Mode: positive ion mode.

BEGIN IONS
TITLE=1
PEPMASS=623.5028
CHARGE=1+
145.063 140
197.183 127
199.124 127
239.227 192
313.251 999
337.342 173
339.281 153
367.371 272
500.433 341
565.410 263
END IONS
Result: Ion formula C41H67O4+; adduct and structure open. A better scan would help confirm this. Much of the strong signal is not assigned to this ion. It comes off at 14.7 min.

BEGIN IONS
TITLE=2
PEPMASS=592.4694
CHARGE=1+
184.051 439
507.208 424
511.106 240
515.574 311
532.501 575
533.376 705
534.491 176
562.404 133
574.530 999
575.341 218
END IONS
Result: Ion formula C32H67NO6P+; adduct and structure open. A better scan would help confirm this. Much of the strong signal is not assigned to this ion. It comes off at 14.7 min.

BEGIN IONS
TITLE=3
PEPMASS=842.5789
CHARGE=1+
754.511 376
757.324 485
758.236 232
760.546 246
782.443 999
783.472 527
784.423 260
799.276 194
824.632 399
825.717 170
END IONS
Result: Tentative composition C50H76N5O6+. Another ion of the same compound would help confirm this. Much of the strong signal is not assigned to this ion. It comes off at 14.8 min.

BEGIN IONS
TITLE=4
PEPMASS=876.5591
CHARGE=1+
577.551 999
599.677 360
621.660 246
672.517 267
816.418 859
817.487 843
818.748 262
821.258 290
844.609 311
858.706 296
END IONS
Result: Tentative composition C45H83NO13P+. A better scan would help confirm this. It comes off at 15.1 min.

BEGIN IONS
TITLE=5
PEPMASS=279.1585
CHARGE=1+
149.023 999 C8H5O3+ (loss of C8H18O)
262.180 30
END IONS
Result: C16H23O4+; most likely C16H22O4 as [M+H]+. No structure assigned. Likely class: Benzene and substituted derivatives. It comes off at 15.1 min.
Chance of each structure for C16H22O4 [M+H]+: Dibutyl phthalate, CCCCOC(=O)c1ccccc1C(=O)OCCCC, p=29%; Diisobutyl phthalate, CC(C)COC(=O)c1ccccc1C(=O)OCC(C)C, p=9%; Octyl hydrogen phthalate, CCCCCCCCOC(=O)c1ccccc1C(=O)O, p=6%; none of these, p=56%

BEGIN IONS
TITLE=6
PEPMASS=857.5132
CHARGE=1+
265.049 26
282.963 999
575.523 375 C34H71O6+
597.501 844
601.365 29
615.525 71
END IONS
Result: C43H79NaO13P+; most likely C43H79O13P as [M+Na]+. No structure assigned. Likely class: Glycerophospholipids. A better scan would help confirm this. It comes off at 15.3 min.

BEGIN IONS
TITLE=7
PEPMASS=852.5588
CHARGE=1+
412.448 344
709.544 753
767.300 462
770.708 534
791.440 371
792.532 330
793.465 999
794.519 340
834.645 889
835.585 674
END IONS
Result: Tentative composition C43H83NO13P+. Another ion of the same compound would help confirm this. It comes off at 15.3 min.

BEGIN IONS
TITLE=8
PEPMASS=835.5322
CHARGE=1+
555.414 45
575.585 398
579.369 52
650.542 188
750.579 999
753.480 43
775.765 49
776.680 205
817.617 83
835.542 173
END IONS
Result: Tentative composition C48H76NaO10+. A better scan would help confirm this. Much of the strong signal is not assigned to this ion. It comes off at 15.4 min.

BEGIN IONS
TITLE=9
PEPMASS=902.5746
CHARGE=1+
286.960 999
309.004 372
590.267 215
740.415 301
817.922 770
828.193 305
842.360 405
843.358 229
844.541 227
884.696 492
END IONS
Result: Ion formula C47H85NO13P+; adduct and structure open. Another ion of the same compound would help confirm this. It comes off at 15.4 min.

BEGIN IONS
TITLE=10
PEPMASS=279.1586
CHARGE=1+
149.023 999 C8H5O3+ (loss of C8H18O)
220.971 23
262.181 30
END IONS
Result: C16H23O4+; most likely C16H22O4 as [M+H]+. No structure assigned. Likely class: Benzene and substituted derivatives. A better scan would help confirm this. It comes off at 15.5 min.
Chance of each structure for C16H22O4 [M+H]+: Dibutyl phthalate, CCCCOC(=O)c1ccccc1C(=O)OCCCC, p=25%; Octyl hydrogen phthalate, CCCCCCCCOC(=O)c1ccccc1C(=O)O, p=5%; Diisobutyl phthalate, CC(C)COC(=O)c1ccccc1C(=O)OCC(C)C, p=5%; none of these, p=65%

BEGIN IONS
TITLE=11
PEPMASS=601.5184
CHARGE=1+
95.085 424 C7H11+
97.101 126 C7H13+
109.101 274 C8H13+
121.101 227 C9H13+
123.117 173 C9H15+
135.117 224 C10H15+
149.132 127 C11H17+
263.237 150 C18H31O+
265.253 192 C18H33O+
601.519 999 C39H69O4+ (precursor)
END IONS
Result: C39H69O4+; most likely C39H70O5 as [M+H-H2O]+. No structure assigned. It comes off at 15.5 min.

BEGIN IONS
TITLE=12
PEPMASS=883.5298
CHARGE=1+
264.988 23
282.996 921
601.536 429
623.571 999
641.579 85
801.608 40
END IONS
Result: Tentative composition C47H80O13P+. A better scan would help confirm this. It comes off at 15.6 min.

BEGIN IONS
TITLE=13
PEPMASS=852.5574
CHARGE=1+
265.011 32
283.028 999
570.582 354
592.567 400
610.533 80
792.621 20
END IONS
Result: Tentative composition C48H79NNaO10+. Another ion of the same compound would help confirm this. It comes off at 15.7 min.

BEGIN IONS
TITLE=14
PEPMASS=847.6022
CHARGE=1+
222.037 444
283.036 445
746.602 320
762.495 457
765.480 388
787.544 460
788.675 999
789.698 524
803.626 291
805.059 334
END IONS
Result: Tentative composition C48H83N2O10+. A better scan would help confirm this. It comes off at 15.8 min.

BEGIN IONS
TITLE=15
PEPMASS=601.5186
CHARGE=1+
93.070 194 C7H9+
95.085 390 C7H11+
97.101 114 C7H13+
107.085 158 C8H11+
109.101 261 C8H13+
121.101 202 C9H13+
123.117 137 C9H15+
135.117 133 C10H15+
163.148 155 C12H19+
601.519 999 C39H69O4+ (precursor)
END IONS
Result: C39H69O4+; most likely C39H70O5 as [M+H-H2O]+. No structure assigned. It comes off at 15.9 min.

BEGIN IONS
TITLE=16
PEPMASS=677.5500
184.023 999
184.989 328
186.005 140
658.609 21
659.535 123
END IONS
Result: Likely inorganic or metal-containing ion. A better scan would help confirm this. It comes off at 16.0 min.

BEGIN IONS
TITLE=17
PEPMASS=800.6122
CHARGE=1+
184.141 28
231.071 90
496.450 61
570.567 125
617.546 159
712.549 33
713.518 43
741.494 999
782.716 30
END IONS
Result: Tentative composition C45H87NO8P+. A better scan would help confirm this. Much of the strong signal is not assigned to this ion. It comes off at 16.1 min.

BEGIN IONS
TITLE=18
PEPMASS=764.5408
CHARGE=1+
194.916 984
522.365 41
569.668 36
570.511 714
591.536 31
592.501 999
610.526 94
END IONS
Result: Tentative composition C40H79NO10P+. A better scan would help confirm this. It comes off at 16.2 min.

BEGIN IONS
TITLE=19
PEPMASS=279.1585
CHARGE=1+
147.169 20
149.023 999 C8H5O3+ (loss of C8H18O)
233.110 21
262.185 22
END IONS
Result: C16H23O4+; most likely C16H22O4 as [M+H]+. No structure assigned. Likely class: Benzene and substituted derivatives. It comes off at 16.3 min.
Chance of each structure for C16H22O4 [M+H]+: Diisobutyl phthalate, CC(C)COC(=O)c1ccccc1C(=O)OCC(C)C, p=29%; Dibutyl phthalate, CCCCOC(=O)c1ccccc1C(=O)OCCCC, p=8%; Octyl hydrogen phthalate, CCCCCCCCOC(=O)c1ccccc1C(=O)O, p=5%; none of these, p=58%

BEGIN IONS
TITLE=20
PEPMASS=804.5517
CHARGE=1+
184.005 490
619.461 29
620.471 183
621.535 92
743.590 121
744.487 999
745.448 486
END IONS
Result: Tentative composition C46H79NO8P+. A better scan would help confirm this. Much of the strong signal is not assigned to this ion. It comes off at 16.3 min.

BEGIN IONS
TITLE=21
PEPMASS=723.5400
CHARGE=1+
146.982 120 C2H5NaO4P+
500.483 26
518.493 25
540.475 999
664.468 393 C36H68NNaO6P+ (loss of C3H9N)
723.542 37 C39H77N2NaO6P+ (precursor)
END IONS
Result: A weak lead: SM 34:2;O2, C39H77N2O6P, [M+Na]+. It comes off at 16.4 min.

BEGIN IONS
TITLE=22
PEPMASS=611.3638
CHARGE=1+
443.177 126 C28H28O3P+ (loss of C12H24)
499.240 999 C32H36O3P+ (loss of C8H16)
555.302 229 C36H44O3P+ (loss of C4H8)
END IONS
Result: Tentative composition C40H52O3P+. Likely class: Benzene and substituted derivatives. It comes off at 16.6 min.
Chance of each structure for C40H51O3P [M+H]+: CC(C)(C)c1ccc(OP(Oc2ccc(-c3ccccc3)cc2)Oc2ccc(C(C)(C)C)cc2C(C)(C)C)c(C(C)(C)C)c1 (in silico), p=10%; none of these, p=90%

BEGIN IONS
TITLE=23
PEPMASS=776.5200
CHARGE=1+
146.982 420 C2H5NaO4P+
184.073 775
185.077 136
186.078 37
285.242 69 C17H33O3+
489.238 33
571.472 156 C37H63O4+
593.454 999
717.446 164 C39H67NaO8P+ (loss of C3H9N)
776.517 39 C42H76NNaO8P+ (precursor)
END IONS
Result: A weak lead: PC 34:4, C42H76NO8P, [M+Na]+. It comes off at 16.7 min.

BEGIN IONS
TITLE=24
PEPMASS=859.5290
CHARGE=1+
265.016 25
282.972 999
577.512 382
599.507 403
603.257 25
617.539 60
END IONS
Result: A weak lead: PI 36:4, C45H79O13P, [M+H]+. A better scan would help confirm this. It comes off at 16.9 min.

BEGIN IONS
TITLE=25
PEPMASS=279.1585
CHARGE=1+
139.924 20
149.023 999 C8H5O3+ (loss of C8H18O)
262.179 29
END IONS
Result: C16H23O4+; most likely C16H22O4 as [M+H]+. No structure assigned. Likely class: Benzene and substituted derivatives. It comes off at 16.9 min.
Chance of each structure for C16H22O4 [M+H]+: Dibutyl phthalate, CCCCOC(=O)c1ccccc1C(=O)OCCCC, p=29%; Diisobutyl phthalate, CC(C)COC(=O)c1ccccc1C(=O)OCC(C)C, p=8%; Octyl hydrogen phthalate, CCCCCCCCOC(=O)c1ccccc1C(=O)O, p=6%; none of these, p=57%

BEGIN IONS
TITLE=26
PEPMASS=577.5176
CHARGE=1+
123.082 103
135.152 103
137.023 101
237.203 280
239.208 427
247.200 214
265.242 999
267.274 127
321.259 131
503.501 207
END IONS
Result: Ion formula C37H69O4+; adduct and structure open. A better scan would help confirm this. It comes off at 16.9 min.

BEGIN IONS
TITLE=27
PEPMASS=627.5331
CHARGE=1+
91.054 175 C7H7+
93.070 106 C7H9+
95.085 304 C7H11+
105.070 163 C8H9+
109.101 186 C8H13+
119.085 242 C9H11+
133.101 183 C10H13+
203.179 197 C15H23+
341.305 999 C21H41O3+
627.535 381 C41H71O4+ (precursor)
END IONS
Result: Tentative composition C41H71O4+. It comes off at 17.1 min.

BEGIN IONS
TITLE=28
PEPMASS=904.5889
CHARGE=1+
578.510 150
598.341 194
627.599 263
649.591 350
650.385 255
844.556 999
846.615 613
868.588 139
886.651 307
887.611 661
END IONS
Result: Tentative composition C47H87NO13P+. A better scan would help confirm this. Much of the strong signal is not assigned to this ion. It comes off at 17.1 min.

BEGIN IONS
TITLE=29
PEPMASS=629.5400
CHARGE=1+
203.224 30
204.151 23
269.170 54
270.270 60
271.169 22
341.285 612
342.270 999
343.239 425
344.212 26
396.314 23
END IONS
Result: Tentative composition C41H71O4+. What was isolated is the M+2 isotope of that ion. It comes off at 17.2 min.

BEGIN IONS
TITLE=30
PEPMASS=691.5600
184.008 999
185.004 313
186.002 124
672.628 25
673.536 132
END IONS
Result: Likely inorganic or metal-containing ion. A better scan would help confirm this. It comes off at 17.2 min.

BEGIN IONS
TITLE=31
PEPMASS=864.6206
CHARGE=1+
580.378 29
603.474 35
604.611 175
643.626 36
667.622 21
779.581 167
806.541 999 C42H80NO11S+ (loss of C4H10)
807.202 21
846.641 54
END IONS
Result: Tentative composition C46H90NO11S+. A better scan would help confirm this. It comes off at 17.4 min.

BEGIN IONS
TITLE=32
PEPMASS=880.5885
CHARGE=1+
184.086 189
478.466 544
479.431 347
556.614 277
624.364 220
793.572 385 C45H79NO10+•
820.465 999
821.540 734 C42H80NO12P+•
822.765 226
844.659 374
END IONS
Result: Tentative composition C45H87NO13P+. A better scan would help confirm this. It comes off at 17.4 min.

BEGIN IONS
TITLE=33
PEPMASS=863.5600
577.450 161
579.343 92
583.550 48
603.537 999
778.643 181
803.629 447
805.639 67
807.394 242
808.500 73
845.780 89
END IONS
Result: Tentative composition C45H84O13P+. A better scan would help confirm this. It comes off at 17.4 min.

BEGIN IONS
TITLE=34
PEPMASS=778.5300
146.982 494 C2H5NaO4P+
184.073 20
463.222 26
573.487 283 C37H65O4+
595.469 999
719.463 579 C39H69NaO8P+ (loss of C3H9N)
778.535 332 C42H78NNaO8P+ (precursor)
END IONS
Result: Tentative composition C42H78NNaO8P+. Likely class: Glycerophospholipids. It comes off at 17.6 min.

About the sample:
Species: Homo sapiens
Acquired on: LTQ Velos ETD
Sample: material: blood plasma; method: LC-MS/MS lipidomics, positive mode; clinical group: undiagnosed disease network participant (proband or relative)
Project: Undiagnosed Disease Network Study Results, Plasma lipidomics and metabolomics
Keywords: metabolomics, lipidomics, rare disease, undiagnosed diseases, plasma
